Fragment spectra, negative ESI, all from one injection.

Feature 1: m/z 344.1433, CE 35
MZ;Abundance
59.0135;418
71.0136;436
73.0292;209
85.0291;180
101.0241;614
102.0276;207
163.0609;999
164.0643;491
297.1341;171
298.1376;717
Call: Composition C16H23O8-; not identified further. The selected precursor is its M+1 isotope peak. It comes off at 495 s.

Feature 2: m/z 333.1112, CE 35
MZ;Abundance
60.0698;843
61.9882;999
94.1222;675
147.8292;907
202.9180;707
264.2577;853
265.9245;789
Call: Composition C15H22ClO6-; not identified further. Another ion of the same compound would help confirm this. Some main peaks are unassigned, so the spectrum may be mixed. It comes off at 496 s.

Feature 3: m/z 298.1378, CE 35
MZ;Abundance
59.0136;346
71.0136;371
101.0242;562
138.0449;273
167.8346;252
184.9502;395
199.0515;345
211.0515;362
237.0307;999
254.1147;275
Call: Composition C15H21O6-; not identified further. The selected precursor is its M+1 isotope peak. It comes off at 496 s.

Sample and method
Organism: Homo sapiens
Mass spectrometer: Thermo Fusion Tribrid Orbitrap
Treatment: before FMT-AID
Material: colon biopsy
Clinical group: ulcerative colitis
Run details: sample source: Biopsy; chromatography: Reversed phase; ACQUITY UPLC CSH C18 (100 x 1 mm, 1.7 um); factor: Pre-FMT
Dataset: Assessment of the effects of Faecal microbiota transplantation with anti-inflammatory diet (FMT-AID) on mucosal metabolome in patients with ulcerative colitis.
